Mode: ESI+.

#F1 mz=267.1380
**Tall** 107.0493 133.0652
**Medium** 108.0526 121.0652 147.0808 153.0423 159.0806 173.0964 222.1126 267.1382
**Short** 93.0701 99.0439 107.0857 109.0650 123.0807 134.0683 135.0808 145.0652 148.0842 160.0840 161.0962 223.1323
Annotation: Ion C18H19O2+, likely [M+H]+ of C18H18O2; structure open. RT 202 s.
Annotated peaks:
m/z 107.0493 C7H7O+
m/z 121.0652 C8H9O+
m/z 133.0652 C9H9O+
m/z 135.0808 C9H11O+
m/z 147.0808 C10H11O+
m/z 159.0806 C11H11O+
m/z 173.0964 C12H13O+
m/z 267.1382 C18H19O2+ (precursor)
Possible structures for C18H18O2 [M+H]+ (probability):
4b,5,6,10b,11,12-hexahydrochrysene-2,8-diol, Oc1ccc2c(c1)CCC1c3ccc(O)cc3CCC21 0.08
Oc1ccc2c(c1)CCC1(C2)Cc2ccc(O)cc2C1 0.05
Oc1ccc2c(c1)CC1(CC2)Cc2ccc(O)cc2C1 0.04
none of these 0.83

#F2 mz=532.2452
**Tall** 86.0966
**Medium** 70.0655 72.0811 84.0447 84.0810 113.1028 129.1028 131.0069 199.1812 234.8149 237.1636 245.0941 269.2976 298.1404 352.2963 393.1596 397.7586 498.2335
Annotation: Fragments with one fitting formula: 129.1028 C6H13N2O+, 86.0966 C5H12N+, 84.0810 C5H10N+, 84.0447 C4H6NO+, 72.0811 C4H10N+, 70.0655 C4H8N+. Often a marker: 86.0966 (leucine or isoleucine immonium); isomers are possible. Candidate ion formulas, none certain: C25H39N3NaO6S+ 0.11. RT 163 s.

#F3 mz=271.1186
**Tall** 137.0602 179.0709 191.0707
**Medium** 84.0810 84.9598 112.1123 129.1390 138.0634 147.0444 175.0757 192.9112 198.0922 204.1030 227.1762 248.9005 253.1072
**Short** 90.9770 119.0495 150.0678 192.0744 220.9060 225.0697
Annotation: Ion C13H19O6+, likely [M+H]+ of C13H18O6; structure open. This scan alone may not settle the call. RT 148 s.
Annotated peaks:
m/z 119.0495 C8H7O+
m/z 137.0602 C8H9O2+
m/z 147.0444 C9H7O2+
m/z 175.0757 C11H11O2+
m/z 179.0709 C10H11O3+
m/z 191.0707 C11H11O3+
m/z 253.1072 C13H17O5+

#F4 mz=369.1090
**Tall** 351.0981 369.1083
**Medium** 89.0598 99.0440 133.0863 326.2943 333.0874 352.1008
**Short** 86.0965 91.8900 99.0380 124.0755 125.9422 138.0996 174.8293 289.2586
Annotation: [M+H]+ of C19H16N2O6; best candidate, uncertain: CCc1cc(-c2n[nH]c(C(=O)O)c2-c2ccc3c(c2)OCO3)c(O)cc1O. RT 169 s.
Annotated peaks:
m/z 89.0598 C4H9O2+
m/z 99.0440 C5H7O2+
m/z 124.0755 C7H10NO+
m/z 333.0874 C19H13N2O4+
m/z 351.0981 C19H15N2O5+
m/z 369.1083 C19H17N2O6+ (precursor)
Possible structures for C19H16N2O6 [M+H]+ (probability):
CCc1cc(-c2n[nH]c(C(=O)O)c2-c2ccc3c(c2)OCO3)c(O)cc1O 0.59
none of these 0.41

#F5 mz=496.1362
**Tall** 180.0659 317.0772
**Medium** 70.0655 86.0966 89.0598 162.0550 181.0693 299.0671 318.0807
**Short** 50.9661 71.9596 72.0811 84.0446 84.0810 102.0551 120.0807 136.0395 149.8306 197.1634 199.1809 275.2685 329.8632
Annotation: Fragments with one fitting formula: 89.0598 C4H9O2+, 86.0966 C5H12N+, 70.0655 C4H8N+. RT 172 s.

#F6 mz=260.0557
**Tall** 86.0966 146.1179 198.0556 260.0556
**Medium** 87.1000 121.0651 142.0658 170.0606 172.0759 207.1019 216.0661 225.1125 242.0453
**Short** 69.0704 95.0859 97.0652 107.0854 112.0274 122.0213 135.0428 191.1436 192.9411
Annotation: Mass differences fit H2O to 242.0453, CO2 to 216.0661. Fragments with one fitting formula: 142.0658 C10H8N+. RT 168 s.

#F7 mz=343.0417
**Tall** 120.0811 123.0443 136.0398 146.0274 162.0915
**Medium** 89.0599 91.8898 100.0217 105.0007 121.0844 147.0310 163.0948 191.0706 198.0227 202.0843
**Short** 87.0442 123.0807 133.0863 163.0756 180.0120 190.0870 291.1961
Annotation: Candidate ion formulas, none certain: C13H15N2O5S2+ 0.70. If right, neutral C13H14N2O5S2, [M+H]+. If C13H15N2O5S2+: main product ions: 198.0227 C8H8NO3S+, 191.0706 C11H11O3+, 180.0120 C8H6NO2S+, 162.0915 C10H12NO+, 146.0274 C5H8NO2S+, 136.0398 C7H6NO2+, 123.0443 C7H7O2+, 120.0811 C8H10N+, 105.0007 C3H5O2S+, 100.0217 C4H6NS+, 89.0599 C4H9O2+. RT 201 s.

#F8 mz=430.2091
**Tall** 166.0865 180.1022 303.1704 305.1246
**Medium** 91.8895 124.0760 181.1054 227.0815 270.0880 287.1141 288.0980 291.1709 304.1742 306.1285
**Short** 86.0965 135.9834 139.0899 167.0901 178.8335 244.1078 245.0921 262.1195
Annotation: Fragments with one fitting formula: 124.0760 C7H10NO+. RT 187 s.

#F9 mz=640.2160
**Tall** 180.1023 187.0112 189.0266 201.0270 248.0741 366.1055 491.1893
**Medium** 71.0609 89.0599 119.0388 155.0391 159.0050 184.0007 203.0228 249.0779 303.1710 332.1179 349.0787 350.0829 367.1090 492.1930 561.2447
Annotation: Fragments with one fitting formula: 89.0599 C4H9O2+, 71.0609 C3H7N2+. RT 187 s.

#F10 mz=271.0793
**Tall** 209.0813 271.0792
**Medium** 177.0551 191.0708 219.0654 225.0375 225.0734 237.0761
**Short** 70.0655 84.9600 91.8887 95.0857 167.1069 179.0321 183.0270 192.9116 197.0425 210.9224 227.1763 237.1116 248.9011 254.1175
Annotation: Ion C10H16NaO7+, likely [M+Na]+ of C10H16O7; structure open. RT 159 s.

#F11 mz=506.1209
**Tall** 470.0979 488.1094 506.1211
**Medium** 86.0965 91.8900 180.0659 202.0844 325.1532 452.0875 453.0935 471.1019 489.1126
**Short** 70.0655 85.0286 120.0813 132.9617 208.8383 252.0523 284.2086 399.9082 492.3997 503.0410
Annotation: Fragments with one fitting formula: 120.0813 C8H10N+, 86.0965 C5H12N+, 85.0286 C4H5O2+, 70.0655 C4H8N+. RT 188 s.

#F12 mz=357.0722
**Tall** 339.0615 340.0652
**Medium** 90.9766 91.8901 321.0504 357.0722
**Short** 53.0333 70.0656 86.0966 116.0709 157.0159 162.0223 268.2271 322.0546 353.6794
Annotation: Mass differences fit H2O to 339.0615, 2 H2O to 321.0504. Candidate ion formulas, none certain: C17H13N2O7+ 0.85. If right, neutral C17H12N2O7, [M+H]+. If C17H13N2O7+: fragment formulas: 339.0615 C17H11N2O6+, 321.0504 C17H9N2O5+. RT 180 s.

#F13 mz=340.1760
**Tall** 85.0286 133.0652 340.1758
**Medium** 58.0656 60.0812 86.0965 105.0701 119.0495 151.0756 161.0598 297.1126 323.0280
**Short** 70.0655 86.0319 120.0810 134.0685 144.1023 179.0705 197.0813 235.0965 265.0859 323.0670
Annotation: Tentatively the lipid CAR 10:4;O2 (C17H25NO6, [M+H]+). RT 149 s.
Annotated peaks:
m/z 58.0656 C3H8N+
m/z 60.0812 C3H10N+
m/z 85.0286 C4H5O2+
m/z 86.0965 C5H12N+
m/z 105.0701 C8H9+
m/z 119.0495 C8H7O+
m/z 133.0652 C9H9O+
m/z 144.1023 C7H14NO2+
m/z 151.0756 C9H11O2+
m/z 161.0598 C10H9O2+
m/z 340.1758 C17H26NO6+ (precursor)

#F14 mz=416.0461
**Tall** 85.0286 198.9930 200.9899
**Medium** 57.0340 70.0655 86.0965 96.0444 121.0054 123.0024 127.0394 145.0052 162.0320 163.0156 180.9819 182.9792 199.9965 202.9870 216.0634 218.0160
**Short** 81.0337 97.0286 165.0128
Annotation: [M+NH4]+ of C12H19Cl3O8; a weak lead is Sucralose, OCC1OC(OC2(CCl)OC(CCl)C(O)C2O)C(O)C(O)C1Cl or something close to it. The selected precursor is its M+2 isotope peak. RT 143 s.

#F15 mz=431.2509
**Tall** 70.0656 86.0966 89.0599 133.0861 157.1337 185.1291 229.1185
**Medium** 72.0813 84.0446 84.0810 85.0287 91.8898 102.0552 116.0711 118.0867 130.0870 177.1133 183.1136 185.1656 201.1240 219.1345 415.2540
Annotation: Ion C19H35N4O7+, likely [M+H]+ of C19H34N4O7; structure open. This scan alone may not settle the call. RT 147 s.
Annotated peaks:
m/z 70.0656 C4H8N+
m/z 72.0813 C4H10N+
m/z 84.0446 C4H6NO+
m/z 84.0810 C5H10N+
m/z 85.0287 C4H5O2+
m/z 86.0966 C5H12N+
m/z 89.0599 C4H9O2+
m/z 102.0552 C4H8NO2+
m/z 116.0711 C5H10NO2+
m/z 118.0867 C5H12NO2+
m/z 130.0870 C6H12NO2+
m/z 133.0861 C6H13O3+
m/z 157.1337 C8H17N2O+
m/z 183.1136 C9H15N2O2+
m/z 185.1291 C9H17N2O2+
m/z 185.1656 C10H21N2O+
m/z 201.1240 C9H17N2O3+
m/z 219.1345 C9H19N2O4+
m/z 229.1185 C10H17N2O4+

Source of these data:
Source: Homo sapiens
Acquired on: Q Exactive
Preparation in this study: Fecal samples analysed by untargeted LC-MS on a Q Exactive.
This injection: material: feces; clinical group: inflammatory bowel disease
Study: IBD Stool Samples Metabolomics
Repository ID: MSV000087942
